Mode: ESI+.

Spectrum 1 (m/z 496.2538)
vs [over 60%]: 107.049 [C7H7O+] | m [5 to 25%]: 281.153,187.112 [C13H15O+],161.096 [C11H13O+],147.081 [C10H11O+],133.065 [C9H9O+],108.052 | w [up to 5%]: 299.164,282.157,188.115,145.065,121.065
Interpretation: Tentatively OCC1OC(OC(CCc2ccc(O)cc2)CC(O)CCc2ccc(O)cc2)C(O)C(O)C1O or a related isomer (C25H34O9, [M+NH4]+). Estimated probability 0.52. RT = 3.0 min.
Candidates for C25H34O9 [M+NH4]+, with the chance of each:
  0.52 OCC1OC(OC(CCc2ccc(O)cc2)CC(O)CCc2ccc(O)cc2)C(O)C(O)C1O
  0.06 OCC1OC(OC(CCc2ccc(O)cc2)C(O)CCCc2ccc(O)cc2)C(O)C(O)C1O
  0.42 something else

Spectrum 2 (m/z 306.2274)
vs [over 60%]: 235.133,217.123,183.138 | s [25 to 60%]: 271.190 [C15H27O4+ loss of H2O + NH3],253.143,243.159 [C13H23O4+ loss of C2H9NO],193.123 [C12H17O2+ loss of C3H15NO3],165.128 [C11H17O+ loss of C4H15NO4],147.117 [C11H15+ loss of C4H17NO5],139.076 [C8H11O2+ loss of C7H21NO3],121.065 [C8H9O+ loss of C7H23NO4],109.065 [C7H9O+ loss of C8H23NO4],99.044 [C5H7O2+],97.065 [C6H9O+],95.086 [C7H11+],93.070 [C7H9+] | m [5 to 25%]: 289.141,175.112 [C12H15O+ loss of C3H17NO4],171.117,149.096 [C10H13O+ loss of C5H19NO4],135.081 [C9H11O+ loss of C6H21NO4],127.039 [C6H7O3+ loss of C9H25NO2],111.081 [C7H11O+ loss of C8H21NO4],109.101 [C8H13+ loss of C7H19NO5],107.086 [C8H11+ loss of C7H21NO5],85.065 [C5H9O+],81.070 [C6H9+],71.050 [C4H7O+]
Interpretation: Ion formula probably C15H32NO5+. Another ion of the same compound would help confirm this. Estimated probability 0.79. RT = 3.0 min

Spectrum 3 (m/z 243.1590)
vs [over 60%]: 183.138 [C11H19O2+ loss of C2H4O2],183.102 [C10H15O3+ loss of C3H8O],97.065 [C6H9O+ loss of C7H14O3],95.086 [C7H11+ loss of C6H12O4],81.070 [C6H9+ loss of C7H14O4] | s [25 to 60%]: 227.128 [C12H19O4+ loss of CH4],209.154,209.117 [C12H17O3+ loss of CH6O],191.143,191.107 [C12H15O2+ loss of CH8O2],173.133,167.107 [C10H15O2+ loss of C3H8O2],165.127 [C11H17O+ loss of C2H6O3],151.112 [C10H15O+ loss of C3H8O3],133.101 [C10H13+ loss of C3H10O4],129.055 [C6H9O3+ loss of C7H14O],125.096 [C8H13O+ loss of C5H10O3],121.101 [C9H13+ loss of C4H10O4],107.086 [C8H11+ loss of C5H12O4],101.060 [C5H9O2+ loss of C8H14O2],99.080 [C6H11O+ loss of C7H12O3],93.070 [C7H9+ loss of C6H14O4],85.065 [C5H9O+ loss of C8H14O3],73.065 [C4H9O+ loss of C9H14O3],71.049 [C4H7O+ loss of C9H16O3] | m [5 to 25%]: 147.117 [C11H15+ loss of C2H8O4],137.133 [C10H17+ loss of C3H6O4],119.086 [C9H11+ loss of C4H12O4]
Interpretation: Likely formula C13H22O4 ([M+H]+, ion C13H23O4+). Estimated probability 0.80. RT = 3.0 min

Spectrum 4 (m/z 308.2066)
vs [over 60%]: 205.122 [C13H17O2+ loss of CH13NO4],109.065 [C7H9O+ loss of C7H21NO5],99.044 [C5H7O2+],95.085 [C7H11+] | s [25 to 60%]: 291.158,177.091 [C11H13O2+ loss of C3H17NO4],163.112 [C11H15O+ loss of C3H15NO5],149.096 [C10H13O+ loss of C4H17NO5],147.081 [C10H11O+ loss of C4H19NO5],145.101 [C11H13+ loss of C3H17NO6],137.096 [C9H13O+ loss of C5H17NO5],132.156,131.086 [C10H11+ loss of C4H19NO6],125.097 [C8H13O+ loss of C6H17NO5],123.081 [C8H11O+ loss of C6H19NO5],121.101 [C9H13+ loss of C5H17NO6],119.086 [C9H11+ loss of C5H19NO6],113.096 [C7H13O+ loss of C7H17NO5],109.101 [C8H13+ loss of C6H17NO6],97.065 [C6H9O+],95.049 [C6H7O+],93.070 [C7H9+],91.888,85.065 [C5H9O+],83.049 [C5H7O+],81.070 [C6H9+],71.049 [C4H7O+],59.050 [C3H7O+]
Interpretation: Ion formula probably C14H30NO6+. Estimated probability 0.59. RT = 2.9 min

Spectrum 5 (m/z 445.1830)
vs [over 60%]: 127.039 [C6H7O3+],103.039 [C4H7O3+],89.060 [C4H9O2+],85.028 [C4H5O2+] | s [25 to 60%]: 445.183 [C22H30NaO8+ (precursor)],163.060 [C6H11O5+],145.050 [C6H9O4+],133.086 [C6H13O3+],97.028 [C5H5O2+] | m [5 to 25%]: 307.103,271.082 [C12H15O7+ loss of C10H15NaO],177.112 [C8H17O4+],135.081 [C9H11O+],133.050 [C5H9O4+],115.039 [C5H7O3+],109.065 [C7H9O+],109.029 [C6H5O2+],99.044 [C5H7O2+],87.044 [C4H7O2+],80.055,73.029 [C3H5O2+],69.034 [C4H5O+] | w [up to 5%]: 187.061 [C8H11O5+],128.043,104.043,102.068,91.890,81.034 [C5H5O+]
Interpretation: Likely formula C22H30O8 ([M+Na]+, ion C22H30NaO8+). Class: Dibenzylbutane lignans. Another ion of the same compound would help confirm this. Estimated probability 0.84. RT = 3.0 min

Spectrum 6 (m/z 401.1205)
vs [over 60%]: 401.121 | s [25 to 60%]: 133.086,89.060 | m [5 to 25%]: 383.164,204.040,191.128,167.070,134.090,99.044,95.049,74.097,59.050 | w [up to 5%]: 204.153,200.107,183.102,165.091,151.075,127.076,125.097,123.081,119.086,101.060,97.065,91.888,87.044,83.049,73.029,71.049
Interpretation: Fragments with one fitting formula: 167.070 C9H11O3+, 165.091 C10H13O2+, 151.075 C9H11O2+, 133.086 C6H13O3+, 127.076 C7H11O2+, 125.097 C8H13O+, 123.081 C8H11O+, 119.086 C9H11+, 101.060 C5H9O2+, 99.044 C5H7O2+, 97.065 C6H9O+, 95.049 C6H7O+, 89.060 C4H9O2+, 87.044 C4H7O2+, 83.049 C5H7O+, 74.097 C4H12N+, 73.029 C3H5O2+, 71.049 C4H7O+, 59.050 C3H7O+. Commonly read as 133.086 (polyethylene glycol unit), 89.060 (polyethylene glycol unit), though other structures fit. RT = 3.0 min

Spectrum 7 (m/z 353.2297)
vs [over 60%]: 353.230 [C18H34NaO5+ (precursor)] | m [5 to 25%]: 335.219 [C18H32NaO4+ loss of H2O] | w [up to 5%]: 336.222,335.184,329.699,309.227,295.152 [C14H24NaO5+ loss of C4H10],279.120,255.121 [C11H20NaO5+ loss of C7H14],238.113,237.110 [C11H18NaO4+ loss of C7H16O],235.029,219.097,163.868,163.010,127.076 [C7H11O2+],125.096 [C8H13O+],117.091 [C6H13O2+],109.065 [C7H9O+],99.080 [C6H11O+],91.889,75.054,74.097,59.050 [C3H7O+]
Interpretation: Likely formula C18H34O5 ([M+Na]+, ion C18H34NaO5+). Another ion of the same compound would help confirm this. Estimated probability 0.87. RT = 3.1 min

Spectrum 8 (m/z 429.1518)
vs [over 60%]: 429.152 [C21H26NaO8+ (precursor)],232.071 [C11H13NaO4+•] | m [5 to 25%]: 233.074,91.890 | w [up to 5%]: 331.190,298.303,262.229,234.086,217.047,183.102,171.835,167.107,127.075,121.102,113.096,109.101,108.051,99.044,89.060,87.044 [C4H7O2+]
Interpretation: [M+Na]+ of C21H26O8; best candidate, uncertain: COc1cc(C(O)C(CO)Oc2c(OC)cc(C=CCO)cc2OC)ccc1O. Estimated probability 0.57. RT = 3.1 min.
Candidates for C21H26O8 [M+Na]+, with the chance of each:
  0.57 COc1cc(C(O)C(CO)Oc2c(OC)cc(C=CCO)cc2OC)ccc1O
  0.04 COc1ccc(C(O)C(CO)Oc2c(OC)cc(C=CCO)cc2OC)cc1O
  0.39 something else

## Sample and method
Species: Homo sapiens
Instrument: Q Exactive
Study design: Pilot test of skin swab samples from people analysed by untargeted LC-MS/MS.
Preparation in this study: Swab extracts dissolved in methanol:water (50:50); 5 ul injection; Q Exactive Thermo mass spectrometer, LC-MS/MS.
Run details: extract: methanol:water (50:50); method: Q Exactive, LC-MS/MS; material: skin swab
Data set: CMI Loreal pilot swab samples test
Keywords: skin
MassIVE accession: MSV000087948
